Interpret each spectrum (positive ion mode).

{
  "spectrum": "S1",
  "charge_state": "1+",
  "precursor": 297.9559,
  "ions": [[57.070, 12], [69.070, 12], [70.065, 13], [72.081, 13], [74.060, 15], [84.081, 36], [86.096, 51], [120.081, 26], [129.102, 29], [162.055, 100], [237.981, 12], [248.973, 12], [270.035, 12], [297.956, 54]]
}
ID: Fragments with one fitting formula: 86.096 C5H12N+, 84.081 C5H10N+, 74.060 C3H8NO+, 72.081 C4H10N+, 70.065 C4H8N+, 69.070 C5H9+, 57.070 C4H9+. Often a marker: 86.096 (leucine or isoleucine immonium), 84.081 (lysine or pipecolate immonium); isomers are possible. No confident formula. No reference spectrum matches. RT 88 s.

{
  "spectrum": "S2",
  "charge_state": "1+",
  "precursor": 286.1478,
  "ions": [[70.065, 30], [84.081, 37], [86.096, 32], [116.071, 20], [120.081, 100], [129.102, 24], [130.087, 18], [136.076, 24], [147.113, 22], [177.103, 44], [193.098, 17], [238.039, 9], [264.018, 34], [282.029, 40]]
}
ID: Fragments with one fitting formula: 147.113 C6H15N2O2+, 136.076 C8H10NO+, 130.087 C6H12NO2+, 129.102 C6H13N2O+, 120.081 C8H10N+, 116.071 C5H10NO2+, 86.096 C5H12N+, 84.081 C5H10N+, 70.065 C4H8N+. Often a marker: 136.076 (tyrosine immonium), 120.081 (phenylalanine immonium), 86.096 (leucine or isoleucine immonium); isomers are possible. No confident formula. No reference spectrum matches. RT 105 s.

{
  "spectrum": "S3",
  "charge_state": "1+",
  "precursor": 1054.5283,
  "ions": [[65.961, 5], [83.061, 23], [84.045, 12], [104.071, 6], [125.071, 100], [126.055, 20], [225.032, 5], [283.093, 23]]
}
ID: Fragments with one fitting formula: 126.055 C6H8NO2+, 125.071 C6H9N2O+, 104.071 C4H10NO2+, 84.045 C4H6NO+, 83.061 C4H7N2+. No confident formula. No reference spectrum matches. RT 129 s.

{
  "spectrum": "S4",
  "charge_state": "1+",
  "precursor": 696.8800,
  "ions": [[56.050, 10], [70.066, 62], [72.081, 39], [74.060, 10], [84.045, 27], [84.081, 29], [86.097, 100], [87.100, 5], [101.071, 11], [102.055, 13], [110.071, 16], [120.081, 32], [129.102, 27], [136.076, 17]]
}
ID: Fragments with one fitting formula: 136.076 C8H10NO+, 129.102 C6H13N2O+, 120.081 C8H10N+, 110.071 C5H8N3+, 102.055 C4H8NO2+, 101.071 C4H9N2O+, 86.097 C5H12N+, 84.081 C5H10N+, 84.045 C4H6NO+, 74.060 C3H8NO+, 72.081 C4H10N+, 70.066 C4H8N+, 56.050 C3H6N+. Often a marker: 136.076 (tyrosine immonium), 120.081 (phenylalanine immonium), 110.071 (histidine immonium); isomers are possible. No confident formula. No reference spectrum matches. RT 242 s.

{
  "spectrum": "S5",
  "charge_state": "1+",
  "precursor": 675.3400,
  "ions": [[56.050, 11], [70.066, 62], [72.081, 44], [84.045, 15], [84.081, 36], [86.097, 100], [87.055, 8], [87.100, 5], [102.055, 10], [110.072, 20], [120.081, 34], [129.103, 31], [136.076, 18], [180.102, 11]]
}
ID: Fragments with one fitting formula: 136.076 C8H10NO+, 129.103 C6H13N2O+, 120.081 C8H10N+, 110.072 C5H8N3+, 102.055 C4H8NO2+, 87.055 C3H7N2O+, 86.097 C5H12N+, 84.081 C5H10N+, 84.045 C4H6NO+, 72.081 C4H10N+, 70.066 C4H8N+, 56.050 C3H6N+. Often a marker: 136.076 (tyrosine immonium), 120.081 (phenylalanine immonium), 110.072 (histidine immonium); isomers are possible. No confident formula. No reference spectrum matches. RT 249 s.

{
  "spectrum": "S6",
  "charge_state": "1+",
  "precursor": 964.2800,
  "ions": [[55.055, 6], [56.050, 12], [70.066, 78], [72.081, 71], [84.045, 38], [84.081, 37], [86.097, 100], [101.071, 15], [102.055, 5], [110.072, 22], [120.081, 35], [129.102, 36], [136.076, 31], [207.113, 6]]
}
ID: Fragments with one fitting formula: 136.076 C8H10NO+, 129.102 C6H13N2O+, 120.081 C8H10N+, 110.072 C5H8N3+, 102.055 C4H8NO2+, 101.071 C4H9N2O+, 86.097 C5H12N+, 84.081 C5H10N+, 84.045 C4H6NO+, 72.081 C4H10N+, 70.066 C4H8N+, 56.050 C3H6N+, 55.055 C4H7+. Often a marker: 136.076 (tyrosine immonium), 120.081 (phenylalanine immonium), 110.072 (histidine immonium); isomers are possible. No confident formula. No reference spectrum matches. RT 286 s.

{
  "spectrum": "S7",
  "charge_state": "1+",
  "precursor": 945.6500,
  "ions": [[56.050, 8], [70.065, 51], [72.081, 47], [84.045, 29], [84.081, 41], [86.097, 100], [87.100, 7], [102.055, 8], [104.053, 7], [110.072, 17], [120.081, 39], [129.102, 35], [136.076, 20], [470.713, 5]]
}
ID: Fragments with one fitting formula: 136.076 C8H10NO+, 129.102 C6H13N2O+, 120.081 C8H10N+, 110.072 C5H8N3+, 102.055 C4H8NO2+, 86.097 C5H12N+, 84.081 C5H10N+, 84.045 C4H6NO+, 72.081 C4H10N+, 70.065 C4H8N+, 56.050 C3H6N+. Often a marker: 136.076 (tyrosine immonium), 120.081 (phenylalanine immonium), 110.072 (histidine immonium); isomers are possible. No confident formula. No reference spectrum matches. RT 315 s.

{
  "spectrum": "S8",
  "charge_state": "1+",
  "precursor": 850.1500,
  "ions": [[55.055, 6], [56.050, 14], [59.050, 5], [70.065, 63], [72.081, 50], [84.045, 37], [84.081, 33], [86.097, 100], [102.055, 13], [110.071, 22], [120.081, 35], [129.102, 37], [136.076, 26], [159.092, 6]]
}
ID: Fragments with one fitting formula: 159.092 C10H11N2+, 136.076 C8H10NO+, 129.102 C6H13N2O+, 120.081 C8H10N+, 110.071 C5H8N3+, 102.055 C4H8NO2+, 86.097 C5H12N+, 84.081 C5H10N+, 84.045 C4H6NO+, 72.081 C4H10N+, 70.065 C4H8N+, 59.050 C3H7O+, 56.050 C3H6N+, 55.055 C4H7+. Often a marker: 136.076 (tyrosine immonium), 120.081 (phenylalanine immonium), 110.071 (histidine immonium); isomers are possible. No confident formula. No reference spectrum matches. RT 317 s.

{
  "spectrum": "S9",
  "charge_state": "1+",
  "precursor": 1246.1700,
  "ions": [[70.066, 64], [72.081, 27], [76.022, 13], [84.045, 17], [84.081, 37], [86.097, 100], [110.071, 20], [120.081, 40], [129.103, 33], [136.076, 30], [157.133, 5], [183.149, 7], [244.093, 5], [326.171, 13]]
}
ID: Fragments with one fitting formula: 157.133 C8H17N2O+, 136.076 C8H10NO+, 129.103 C6H13N2O+, 120.081 C8H10N+, 110.071 C5H8N3+, 86.097 C5H12N+, 84.081 C5H10N+, 84.045 C4H6NO+, 72.081 C4H10N+, 70.066 C4H8N+. Often a marker: 136.076 (tyrosine immonium), 120.081 (phenylalanine immonium), 110.071 (histidine immonium); isomers are possible. No confident formula. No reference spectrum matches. RT 325 s.

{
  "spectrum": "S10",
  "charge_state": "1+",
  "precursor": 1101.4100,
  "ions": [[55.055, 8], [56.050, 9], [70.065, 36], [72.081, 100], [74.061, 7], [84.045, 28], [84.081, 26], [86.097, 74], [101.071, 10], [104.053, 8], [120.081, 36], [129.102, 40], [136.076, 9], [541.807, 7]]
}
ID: Fragments with one fitting formula: 136.076 C8H10NO+, 120.081 C8H10N+, 101.071 C4H9N2O+, 86.097 C5H12N+, 84.081 C5H10N+, 84.045 C4H6NO+, 74.061 C3H8NO+, 72.081 C4H10N+, 70.065 C4H8N+, 56.050 C3H6N+, 55.055 C4H7+. Often a marker: 120.081 (phenylalanine immonium), 86.097 (leucine or isoleucine immonium), 84.081 (lysine or pipecolate immonium); isomers are possible. No confident formula. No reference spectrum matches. RT 333 s.

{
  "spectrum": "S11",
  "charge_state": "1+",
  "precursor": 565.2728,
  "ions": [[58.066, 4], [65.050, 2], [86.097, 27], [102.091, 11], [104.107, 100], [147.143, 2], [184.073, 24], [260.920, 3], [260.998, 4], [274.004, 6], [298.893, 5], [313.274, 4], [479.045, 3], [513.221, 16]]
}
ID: Fragments with one fitting formula: 104.107 C5H14NO+, 102.091 C5H12NO+, 86.097 C5H12N+. Often a marker: 104.107 (choline); isomers are possible. No confident formula. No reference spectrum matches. RT 371 s.

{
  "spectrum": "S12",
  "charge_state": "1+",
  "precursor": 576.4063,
  "ions": [[59.050, 6, "C3H7O+"], [81.070, 4], [86.097, 23, "C5H12N+"], [104.107, 75, "C5H14NO+"], [125.000, 6, "C2H6O4P+"], [184.074, 100, "C5H15NO4P+"], [222.225, 3], [284.757, 4], [311.254, 4], [323.904, 5]]
}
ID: Probably LPC 22:2, C30H58NO7P, as [M+H]+. RT 427 s.

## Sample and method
Species: Mus musculus
MS platform: Q Exactive
Extract: methanol-water (1:1)
Method: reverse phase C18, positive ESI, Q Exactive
Project: ABX 3D Mouse Plates 1-16
